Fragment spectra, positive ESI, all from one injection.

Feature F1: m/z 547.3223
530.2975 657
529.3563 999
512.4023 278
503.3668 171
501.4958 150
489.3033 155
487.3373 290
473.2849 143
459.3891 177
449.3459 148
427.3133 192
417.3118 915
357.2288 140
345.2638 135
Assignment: Losses from the precursor: NH3 to 530.2975, H3PO4 to 449.3459. No confident formula. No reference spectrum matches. tR 78 s.

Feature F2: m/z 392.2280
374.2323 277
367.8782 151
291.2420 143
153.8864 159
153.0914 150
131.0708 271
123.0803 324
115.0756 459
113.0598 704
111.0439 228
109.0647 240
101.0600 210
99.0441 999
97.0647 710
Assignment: Best ion formula, uncertain: C18H34NO8+. Estimated probability 0.64. tR 85 s.
Assigned peaks: 153.0914 = C9H13O2+; 131.0708 = C6H11O3+; 123.0803 = C8H11O+; 115.0756 = C6H11O2+; 113.0598 = C6H9O2+; 111.0439 = C6H7O2+; 109.0647 = C7H9O+; 101.0600 = C5H9O2+; 99.0441 = C5H7O2+; 97.0647 = C6H9O+

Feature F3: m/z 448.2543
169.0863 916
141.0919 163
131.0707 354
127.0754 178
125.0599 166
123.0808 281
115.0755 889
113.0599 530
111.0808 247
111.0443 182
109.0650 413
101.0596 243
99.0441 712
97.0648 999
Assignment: Best ion formula, uncertain: C21H38NO9+. Estimated probability 0.59. tR 64 s.
Assigned peaks: 169.0863 = C9H13O3+; 141.0919 = C8H13O2+; 131.0707 = C6H11O3+; 127.0754 = C7H11O2+; 125.0599 = C7H9O2+; 123.0808 = C8H11O+; 115.0755 = C6H11O2+; 113.0599 = C6H9O2+; 111.0808 = C7H11O+; 111.0443 = C6H7O2+; 109.0650 = C7H9O+; 101.0596 = C5H9O2+; 99.0441 = C5H7O2+; 97.0648 = C6H9O+

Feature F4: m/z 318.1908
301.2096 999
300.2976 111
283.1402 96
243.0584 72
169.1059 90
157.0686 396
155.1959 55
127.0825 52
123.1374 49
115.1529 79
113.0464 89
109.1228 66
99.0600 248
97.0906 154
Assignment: The ion is C15H28NO6+. This scan alone may not settle the call. Some main peaks are unassigned, so the spectrum may be mixed. tR 62 s.

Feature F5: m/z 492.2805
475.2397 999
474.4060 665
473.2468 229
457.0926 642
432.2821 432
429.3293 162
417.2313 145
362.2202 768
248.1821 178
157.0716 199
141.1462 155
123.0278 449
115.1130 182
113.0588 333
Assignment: The ion is C23H42NO10+. This scan alone may not settle the call. tR 85 s.

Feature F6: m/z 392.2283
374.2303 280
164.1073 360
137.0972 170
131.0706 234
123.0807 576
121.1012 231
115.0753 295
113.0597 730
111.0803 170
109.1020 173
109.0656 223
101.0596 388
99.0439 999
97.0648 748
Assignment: Best ion formula, uncertain: C18H34NO8+. Estimated probability 0.64. tR 78 s.
Assigned peaks: 164.1073 = C10H14NO+; 137.0972 = C9H13O+; 131.0706 = C6H11O3+; 123.0807 = C8H11O+; 121.1012 = C9H13+; 115.0753 = C6H11O2+; 113.0597 = C6H9O2+; 111.0803 = C7H11O+; 109.1020 = C8H13+; 109.0656 = C7H9O+; 101.0596 = C5H9O2+; 99.0439 = C5H7O2+; 97.0648 = C6H9O+

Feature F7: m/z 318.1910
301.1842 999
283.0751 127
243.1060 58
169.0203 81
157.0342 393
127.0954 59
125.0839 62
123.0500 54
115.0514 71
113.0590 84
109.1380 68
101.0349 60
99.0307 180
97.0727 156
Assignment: The ion is C15H28NO6+. This scan alone may not settle the call. Some main peaks are unassigned, so the spectrum may be mixed. tR 74 s.

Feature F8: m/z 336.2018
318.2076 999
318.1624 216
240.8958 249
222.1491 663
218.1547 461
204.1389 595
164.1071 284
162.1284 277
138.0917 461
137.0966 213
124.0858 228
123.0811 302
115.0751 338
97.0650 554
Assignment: Best ion formula, uncertain: C15H30NO7+. This ion alone may not settle the call. Estimated probability 0.83. tR 75 s.
Assigned peaks: 222.1491 = C13H20NO2+; 218.1547 = C14H20NO+; 204.1389 = C13H18NO+; 164.1071 = C10H14NO+; 162.1284 = C11H16N+; 138.0917 = C8H12NO+; 137.0966 = C9H13O+; 123.0811 = C8H11O+; 115.0751 = C6H11O2+; 97.0650 = C6H9O+

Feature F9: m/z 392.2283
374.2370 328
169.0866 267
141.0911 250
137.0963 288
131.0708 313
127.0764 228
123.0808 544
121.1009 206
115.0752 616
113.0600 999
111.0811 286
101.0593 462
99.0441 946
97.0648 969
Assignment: Best ion formula, uncertain: C18H34NO8+. Estimated probability 0.64. tR 65 s.
Assigned peaks: 169.0866 = C9H13O3+; 141.0911 = C8H13O2+; 137.0963 = C9H13O+; 131.0708 = C6H11O3+; 127.0764 = C7H11O2+; 123.0808 = C8H11O+; 121.1009 = C9H13+; 115.0752 = C6H11O2+; 113.0600 = C6H9O2+; 111.0811 = C7H11O+; 101.0593 = C5H9O2+; 99.0441 = C5H7O2+; 97.0648 = C6H9O+

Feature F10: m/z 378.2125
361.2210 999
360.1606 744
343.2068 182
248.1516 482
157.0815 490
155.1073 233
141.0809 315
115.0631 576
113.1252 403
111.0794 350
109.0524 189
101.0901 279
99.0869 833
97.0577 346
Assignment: Small ions: 155.1073 C9H15O2+. No confident formula. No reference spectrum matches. tR 72 s.

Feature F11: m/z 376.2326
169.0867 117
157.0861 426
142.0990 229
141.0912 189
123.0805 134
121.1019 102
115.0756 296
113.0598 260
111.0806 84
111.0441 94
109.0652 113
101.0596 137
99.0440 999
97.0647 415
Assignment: Ranked ion formulas (unconfirmed): C18H34NO7+, score 0.88. If C18H34NO7+: assigned ions: 169.0867 C9H13O3+, 157.0861 C8H13O3+, 141.0912 C8H13O2+, 123.0805 C8H11O+, 121.1019 C9H13+, 115.0756 C6H11O2+, 113.0598 C6H9O2+, 111.0806 C7H11O+, 111.0441 C6H7O2+, 109.0652 C7H9O+, 101.0596 C5H9O2+, 99.0440 C5H7O2+, 97.0647 C6H9O+. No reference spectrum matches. tR 85 s.

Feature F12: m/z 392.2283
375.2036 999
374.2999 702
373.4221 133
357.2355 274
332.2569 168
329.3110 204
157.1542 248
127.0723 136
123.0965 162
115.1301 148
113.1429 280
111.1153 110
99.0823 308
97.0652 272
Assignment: Losses from the precursor: NH3 to 375.2036. Small ions: 97.0652 C6H9O+. No confident formula. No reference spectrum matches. tR 79 s.

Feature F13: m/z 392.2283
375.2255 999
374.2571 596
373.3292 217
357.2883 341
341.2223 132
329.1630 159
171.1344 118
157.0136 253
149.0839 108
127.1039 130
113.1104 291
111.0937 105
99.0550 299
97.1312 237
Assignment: Small ions: 157.0136 C6H5O5+, 99.0550 C4H7N2O+. No confident formula. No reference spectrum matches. tR 66 s.

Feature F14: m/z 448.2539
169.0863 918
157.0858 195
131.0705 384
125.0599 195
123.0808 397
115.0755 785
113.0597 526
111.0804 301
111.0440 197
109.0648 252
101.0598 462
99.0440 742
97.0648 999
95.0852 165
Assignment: Best ion formula, uncertain: C21H38NO9+. Estimated probability 0.59. tR 86 s.
Assigned peaks: 169.0863 = C9H13O3+; 157.0858 = C8H13O3+; 131.0705 = C6H11O3+; 125.0599 = C7H9O2+; 123.0808 = C8H11O+; 115.0755 = C6H11O2+; 113.0597 = C6H9O2+; 111.0804 = C7H11O+; 111.0440 = C6H7O2+; 109.0648 = C7H9O+; 101.0598 = C5H9O2+; 99.0440 = C5H7O2+; 97.0648 = C6H9O+; 95.0852 = C7H11+

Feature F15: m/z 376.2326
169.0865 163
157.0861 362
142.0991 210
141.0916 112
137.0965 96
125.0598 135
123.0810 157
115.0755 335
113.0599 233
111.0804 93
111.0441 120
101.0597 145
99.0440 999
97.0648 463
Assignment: Ranked ion formulas (unconfirmed): C18H34NO7+, score 0.87. If C18H34NO7+: assigned ions: 169.0865 C9H13O3+, 157.0861 C8H13O3+, 141.0916 C8H13O2+, 137.0965 C9H13O+, 125.0598 C7H9O2+, 123.0810 C8H11O+, 115.0755 C6H11O2+, 113.0599 C6H9O2+, 111.0804 C7H11O+, 111.0441 C6H7O2+, 101.0597 C5H9O2+, 99.0440 C5H7O2+, 97.0648 C6H9O+. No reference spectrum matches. tR 66 s.

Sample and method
Species: Homo sapiens
Mass spectrometer: LTQ Orbitrap Velos
Study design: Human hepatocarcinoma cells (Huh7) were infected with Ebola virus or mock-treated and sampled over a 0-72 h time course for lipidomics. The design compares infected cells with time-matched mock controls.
Run details: material: hepatocarcinoma cell line cells; extract: chloroform/methanol lipid phase (MPLEx); method: lipidomics LC-MS/MS positive mode, LTQ Orbitrap Velos; time: 0 h; treatment: Ebola virus infection
Dataset: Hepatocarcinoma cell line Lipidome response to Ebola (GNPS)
